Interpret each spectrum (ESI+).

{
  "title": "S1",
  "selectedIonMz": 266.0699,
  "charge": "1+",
  "msms": {"146.0273": [100, "C5H8NO2S+"],"81.0343": [54, "C5H5O+"],"100.0222": [44, "C4H6NS+"],"266.0706": [43, "C9H16NO6S+ precursor"],"122.0718": 23,"188.0918": [23, "C8H14NO4+ (loss of CH2O2S)"],"134.0330": 23,"248.0578": 22,"170.0814": [19, "C8H12NO3+ (loss of CH4O3S)"],"188.0381": [19, "C7H10NO3S+ (loss of C2H6O3)"],"230.0483": [17, "C9H12NO4S+ (loss of 2 H2O)"],"248.1151": 16,"158.0272": [13, "C6H8NO2S+"],"123.0754": 13,"231.0865": 12,"99.0446": [12, "C5H7O2+"],"152.0708": [12, "C8H10NO2+"],"115.0634": 11,"184.0433": [11, "C8H10NO2S+ (loss of CH6O4)"],"213.0760": 11,"212.0384": [11, "C9H10NO3S+ (loss of 3 H2O)"],"133.0321": [10, "C5H9O2S+"]}
}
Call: Best ion formula, uncertain: C9H16NO6S+. This spectrum alone may not be enough to confirm it. Retention 0.4 min.

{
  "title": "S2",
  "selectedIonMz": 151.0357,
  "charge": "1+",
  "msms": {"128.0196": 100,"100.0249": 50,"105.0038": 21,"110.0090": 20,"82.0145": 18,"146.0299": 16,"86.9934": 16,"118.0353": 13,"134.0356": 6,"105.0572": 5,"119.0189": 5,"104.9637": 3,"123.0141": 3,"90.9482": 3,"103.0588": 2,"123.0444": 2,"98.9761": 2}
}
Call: Probably not a sample metabolite as such: magnesium adduct ion, MgC5H7N2O2+. Retention 0.4 min.

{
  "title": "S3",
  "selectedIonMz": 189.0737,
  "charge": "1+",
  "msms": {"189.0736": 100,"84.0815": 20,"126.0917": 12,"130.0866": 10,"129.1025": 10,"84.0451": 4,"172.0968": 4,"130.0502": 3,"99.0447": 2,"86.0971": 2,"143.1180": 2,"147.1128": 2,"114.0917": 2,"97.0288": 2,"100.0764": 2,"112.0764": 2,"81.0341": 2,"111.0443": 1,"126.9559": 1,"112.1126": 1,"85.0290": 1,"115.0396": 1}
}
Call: Fragments with one fitting formula: 130.0502 C5H8NO3+, 115.0396 C5H7O3+, 112.0764 C6H10NO+, 84.0815 C5H10N+, 84.0451 C4H6NO+. Possible markers: 84.0815 (lysine or pipecolate immonium), 84.0451 (glutamate or glutamine fragment). Retention 0.4 min.

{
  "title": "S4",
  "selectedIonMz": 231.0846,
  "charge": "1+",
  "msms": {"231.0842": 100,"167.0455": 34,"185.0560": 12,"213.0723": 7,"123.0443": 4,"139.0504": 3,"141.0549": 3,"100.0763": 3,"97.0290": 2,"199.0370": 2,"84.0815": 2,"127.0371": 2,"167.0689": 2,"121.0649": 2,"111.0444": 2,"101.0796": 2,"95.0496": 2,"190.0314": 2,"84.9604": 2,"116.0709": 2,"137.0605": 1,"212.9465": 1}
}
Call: Fragments with one fitting formula: 141.0549 C7H9O3+, 139.0504 C6H7N2O2+, 123.0443 C7H7O2+, 100.0763 C5H10NO+, 84.0815 C5H10N+. Retention 0.5 min.

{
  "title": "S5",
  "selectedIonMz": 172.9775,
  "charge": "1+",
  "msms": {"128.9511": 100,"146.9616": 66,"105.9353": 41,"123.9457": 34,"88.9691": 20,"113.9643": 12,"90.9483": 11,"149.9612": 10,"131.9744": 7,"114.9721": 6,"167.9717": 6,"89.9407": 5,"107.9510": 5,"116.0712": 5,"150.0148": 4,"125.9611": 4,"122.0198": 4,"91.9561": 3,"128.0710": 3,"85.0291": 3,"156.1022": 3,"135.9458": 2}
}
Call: Likely inorganic or metal-containing ion. Retention 0.5 min.

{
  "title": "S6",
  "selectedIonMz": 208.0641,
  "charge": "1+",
  "msms": {"162.0586": [100, "C6H12NO2S+ (loss of CH2O2)"],"114.0555": [81, "C5H8NO2+ (loss of C2H6O2S)"],"133.0321": [44, "C5H9O2S+ (piece *C(CCSC)C(=O)O)"],"88.0400": [24, "C3H6NO2+"],"208.0637": [12, "C7H14NO4S+ precursor"],"87.0271": [5, "C4H7S+"],"162.0949": 4,"190.1074": 3,"112.0762": 3,"84.9603": 3,"114.0917": 2}
}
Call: [M+H]+ of C7H13NO4S, probably 2-(carboxymethylamino)-4-methylsulfanylbutanoic acid, CSCCC(NCC(=O)O)C(=O)O. Class: Carboxylic acids and derivatives. Retention 0.5 min.
Structure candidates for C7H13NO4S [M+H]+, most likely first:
  2-(carboxymethylamino)-4-methylsulfanylbutanoic acid, CSCCC(NCC(=O)O)C(=O)O: 74%
  not listed: 26%

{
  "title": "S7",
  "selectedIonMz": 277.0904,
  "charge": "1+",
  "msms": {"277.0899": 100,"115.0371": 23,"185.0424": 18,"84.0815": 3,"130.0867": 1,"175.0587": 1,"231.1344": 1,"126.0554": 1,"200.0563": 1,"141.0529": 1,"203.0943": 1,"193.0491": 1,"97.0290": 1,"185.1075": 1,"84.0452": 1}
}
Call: Losses from the precursor: C6H10O5 to 115.0371. Fragments with one fitting formula: 84.0815 C5H10N+. Retention 0.5 min.

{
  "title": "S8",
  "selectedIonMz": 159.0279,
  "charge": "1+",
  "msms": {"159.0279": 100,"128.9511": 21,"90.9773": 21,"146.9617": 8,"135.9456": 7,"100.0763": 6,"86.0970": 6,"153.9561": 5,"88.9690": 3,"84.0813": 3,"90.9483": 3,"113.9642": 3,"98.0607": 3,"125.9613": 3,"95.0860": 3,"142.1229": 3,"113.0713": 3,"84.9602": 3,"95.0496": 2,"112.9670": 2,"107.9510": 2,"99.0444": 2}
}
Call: Likely inorganic or metal-containing ion. Retention 0.5 min.

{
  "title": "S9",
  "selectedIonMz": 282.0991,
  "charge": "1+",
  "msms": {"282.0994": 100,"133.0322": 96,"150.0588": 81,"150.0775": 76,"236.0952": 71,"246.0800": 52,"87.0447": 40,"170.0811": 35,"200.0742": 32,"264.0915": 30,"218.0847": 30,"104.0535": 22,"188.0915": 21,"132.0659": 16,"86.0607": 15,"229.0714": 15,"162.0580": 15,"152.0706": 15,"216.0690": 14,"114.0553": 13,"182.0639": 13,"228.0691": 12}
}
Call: Losses from the precursor: CH2O2 to 236.0952, CH2O2 + H2O to 218.0847. Fragments with one fitting formula: 132.0659 C5H10NO3+, 114.0553 C5H8NO2+, 87.0447 C4H7O2+, 86.0607 C4H8NO+. Retention 0.5 min.

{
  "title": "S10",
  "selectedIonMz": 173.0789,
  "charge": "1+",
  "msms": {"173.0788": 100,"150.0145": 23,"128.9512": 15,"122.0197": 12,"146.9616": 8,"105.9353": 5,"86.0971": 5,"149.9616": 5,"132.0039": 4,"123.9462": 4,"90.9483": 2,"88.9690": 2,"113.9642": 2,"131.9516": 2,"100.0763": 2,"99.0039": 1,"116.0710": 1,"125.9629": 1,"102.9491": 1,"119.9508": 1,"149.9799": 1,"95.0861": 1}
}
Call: Fragments with one fitting formula: 116.0710 C5H10NO2+, 100.0763 C5H10NO+. Retention 0.7 min.

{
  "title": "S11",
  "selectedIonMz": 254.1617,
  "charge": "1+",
  "msms": {"254.1615": [100, "C11H20N5O2+ precursor"],"195.1131": [53, "C10H15N2O2+ (loss of CH5N3)"],"194.1291": [44, "C10H16N3O+ (loss of CH4N2O)"],"167.1182": [11, "C9H15N2O+ (loss of C2H5N3O)"],"163.0755": 8,"237.1347": [7, "C11H17N4O2+ (loss of NH3)"],"166.1347": [5, "C9H16N3+ (loss of C2H4N2O2)"],"212.9457": 4,"230.9572": 4,"220.1090": 4,"125.0715": [3, "C6H9N2O+"],"84.9604": 3,"136.0620": [3, "C5H6N5+"],"190.0868": 3,"98.0606": [3, "C5H8NO+"],"137.0460": [3, "C5H5N4O+"],"208.0613": 2,"236.0912": 2,"237.1065": 2,"194.1019": 2,"208.0982": 2,"84.0815": 2}
}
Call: [M+H]+ of C11H19N5O2; a weak lead is Verpacamide A, NC(N)=NCCCC1NC(=O)C2CCCN2C1=O or something close to it. Class: Carboxylic acids and derivatives. Retention 0.7 min.
Structure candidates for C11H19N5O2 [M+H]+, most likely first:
  Verpacamide A, NC(N)=NCCCC1NC(=O)C2CCCN2C1=O: 55%
  not listed: 45%

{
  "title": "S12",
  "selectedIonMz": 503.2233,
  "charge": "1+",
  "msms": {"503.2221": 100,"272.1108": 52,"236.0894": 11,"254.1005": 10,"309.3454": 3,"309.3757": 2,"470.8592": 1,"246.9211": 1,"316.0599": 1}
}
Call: Candidate ion formulas, none certain: C22H35N2O11+ (score 0.12, explains 68%). Retention 0.7 min.

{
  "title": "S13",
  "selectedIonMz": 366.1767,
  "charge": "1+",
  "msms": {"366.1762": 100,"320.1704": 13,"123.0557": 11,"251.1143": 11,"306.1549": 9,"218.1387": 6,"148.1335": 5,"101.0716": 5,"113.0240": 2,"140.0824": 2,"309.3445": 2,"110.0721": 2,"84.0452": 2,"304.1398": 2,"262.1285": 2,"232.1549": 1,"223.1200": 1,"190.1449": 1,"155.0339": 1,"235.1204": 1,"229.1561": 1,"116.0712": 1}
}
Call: Fragments with one fitting formula: 148.1335 C7H18NO2+, 140.0824 C6H10N3O+, 123.0557 C6H7N2O+, 116.0712 C5H10NO2+, 113.0240 C5H5O3+, 101.0716 C4H9N2O+, 84.0452 C4H6NO+. Retention 0.8 min.

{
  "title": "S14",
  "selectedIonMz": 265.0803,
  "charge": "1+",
  "msms": {"265.0801": [100, "C10H14N2NaO5+ precursor"],"149.0324": [72, "C5H6N2NaO2+"],"122.0719": 12,"139.0376": [5, "C5H8NaO3+"],"201.0204": 4,"128.9538": 4,"99.9233": 3}
}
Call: [M+Na]+ of C10H14N2O5, probably Thymidine, Cc1cn(C2CC(O)C(CO)O2)c(=O)[nH]c1=O. Class: Pyrimidine nucleosides. Retention 0.8 min.
Structure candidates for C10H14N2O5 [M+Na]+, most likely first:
  Thymidine, Cc1cn(C2CC(O)C(CO)O2)c(=O)[nH]c1=O: 77%
  not listed: 23%

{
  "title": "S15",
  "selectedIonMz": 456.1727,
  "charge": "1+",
  "msms": {"456.1715": [100, "C17H31N5NaO4S2+ precursor"],"279.1800": [12, "C12H24N4NaO2+"],"390.2122": [11, "C17H29N5NaO4+ (loss of H2S2)"],"148.1334": [6, "C7H18NO2+"],"388.1587": 3,"345.1394": [3, "C12H26N4NaO2S2+"],"438.1602": [3, "C17H29N5NaO3S2+ (loss of H2O)"],"372.1991": 2,"309.3549": 2,"309.3225": 2,"303.1798": [2, "C14H24N4NaO2+"],"281.1971": 1,"360.2040": 1,"85.0481": 1,"153.8537": 1,"86.0893": 1,"102.9348": 1,"77.9889": 1}
}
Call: Best ion formula, uncertain: C17H31N5NaO4S2+. Another ion of the same compound would help confirm this. Retention 0.8 min.

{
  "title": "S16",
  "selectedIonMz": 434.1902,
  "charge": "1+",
  "msms": {"434.1896": [100, "C17H32N5O4S2+ precursor"],"169.0974": [21, "C8H13N2O2+"],"201.0695": 15,"323.1575": [11, "C12H27N4O2S2+"],"416.1786": [8, "C17H30N5O3S2+ (loss of H2O)"],"127.0870": [7, "C6H11N2O+"],"306.1284": [5, "C15H20N3O2S+"],"392.1761": 5,"112.1125": [4, "C7H14N+"],"272.1438": [3, "C12H22N3O2S+"],"112.0398": [3, "C5H6NO2+"],"240.1714": [3, "C12H22N3O2+"],"235.0577": 3,"374.1696": [2, "C15H28N5O2S2+ (loss of C2H4O2)"],"417.1630": [2, "C17H29N4O4S2+ (loss of NH3)"],"257.1970": [2, "C12H25N4O2+"],"304.1149": [2, "C12H22N3O2S2+"],"375.1549": 2,"309.3560": 2,"159.0586": [2, "C6H11N2OS+"],"110.0970": [2, "C7H12N+"],"84.0815": [2, "C5H10N+"]}
}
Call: C17H32N5O4S2+; most likely C17H31N5O4S2 as [M+H]+. No structure assigned. A better scan would help confirm this. Retention 0.9 min.

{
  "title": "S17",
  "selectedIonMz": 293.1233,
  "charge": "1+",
  "msms": {"293.1227": [100, "C11H18N4NaO4+ precursor"],"145.0763": [52, "C9H9N2+"],"275.1116": [18, "C11H16N4NaO3+ (loss of H2O)"],"247.1170": [13, "C10H16N4NaO2+ (loss of CH2O2)"],"135.0532": [10, "C5H8N2NaO+"],"152.0801": [4, "C5H11N3NaO+"],"169.0589": [3, "C5H10N2NaO3+"],"232.1057": [3, "C10H15N3NaO2+ (loss of CH3NO2)"],"90.9776": 2,"84.0814": 2,"224.9279": 2,"84.0451": 1,"276.0961": 1,"248.1486": 1,"136.0373": 1}
}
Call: C11H18N4NaO4+; most likely C11H18N4O4 as [M+Na]+. No structure assigned. A better scan would help confirm this. Retention 0.9 min.

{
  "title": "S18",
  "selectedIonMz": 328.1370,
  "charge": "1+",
  "msms": {"104.1076": [100, "C5H14NO+"],"146.1178": [60, "C7H16NO2+"],"87.0447": [23, "C4H7O2+"],"126.0894": [18, "C5H13NNaO+"],"328.1367": [9, "C13H23NNaO7+ precursor"],"309.3371": 2}
}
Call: Best ion formula, uncertain: C13H23NNaO7+. Another ion of the same compound would help confirm this. Retention 0.9 min.

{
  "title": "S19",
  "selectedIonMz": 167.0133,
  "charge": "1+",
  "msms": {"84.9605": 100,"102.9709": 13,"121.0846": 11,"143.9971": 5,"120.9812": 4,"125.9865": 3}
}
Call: Likely inorganic or metal-containing ion. Retention 1.0 min.

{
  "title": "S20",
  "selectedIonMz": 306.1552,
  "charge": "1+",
  "msms": {"306.1551": [100, "C13H24NO7+ precursor"],"229.0710": [74, "C10H13O6+ (loss of C3H11NO)"],"183.0292": 29,"111.0446": [18, "C6H7O2+"],"185.0812": [14, "C9H13O4+"],"155.0340": [12, "C7H7O4+"],"157.0497": [9, "C7H9O4+"],"201.0763": [8, "C9H13O5+"],"185.0449": 8,"157.0139": [8, "C6H5O5+"],"139.0028": 6,"247.0819": [6, "C10H15O7+ (loss of C3H9N)"],"113.0238": [4, "C5H5O3+"],"260.1494": [3, "C12H22NO5+ (loss of CH2O2)"],"87.0447": 2,"166.0606": 2,"265.0784": 2}
}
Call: Best ion formula, uncertain: C13H24NO7+. Retention 1.0 min.

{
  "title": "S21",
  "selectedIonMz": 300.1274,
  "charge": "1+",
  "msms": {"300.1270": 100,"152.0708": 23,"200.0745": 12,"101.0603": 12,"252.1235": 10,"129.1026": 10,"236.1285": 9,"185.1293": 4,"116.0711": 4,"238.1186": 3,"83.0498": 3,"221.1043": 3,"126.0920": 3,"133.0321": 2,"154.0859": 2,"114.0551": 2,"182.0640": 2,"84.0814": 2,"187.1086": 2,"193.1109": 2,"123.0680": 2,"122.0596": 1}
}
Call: Losses from the precursor: CH4S to 252.1235. Fragments with one fitting formula: 126.0920 C7H12NO+, 116.0711 C5H10NO2+, 114.0551 C5H8NO2+, 101.0603 C5H9O2+, 84.0814 C5H10N+, 83.0498 C5H7O+. Candidate ion formulas, none certain: C14H22NO4S+ (score 0.13, explains 73%). Retention 1.0 min.

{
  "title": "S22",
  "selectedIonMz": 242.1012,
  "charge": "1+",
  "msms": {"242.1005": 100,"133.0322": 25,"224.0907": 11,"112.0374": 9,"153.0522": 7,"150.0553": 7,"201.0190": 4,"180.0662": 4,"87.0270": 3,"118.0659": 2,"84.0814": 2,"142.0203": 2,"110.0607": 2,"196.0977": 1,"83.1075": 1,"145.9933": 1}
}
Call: Best ion formula, uncertain: C9H17NNaO5+. Retention 1.1 min.

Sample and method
Organism: Mus musculus
Acquired on: Q Exactive
Sample metadata: health: healthy; time: day 96; extract: methanol-water (4:1); material: feces; method: C18 reverse phase, positive ESI, Q Exactive; treatment: iron-enriched diet (0.6% Fe)
Dataset: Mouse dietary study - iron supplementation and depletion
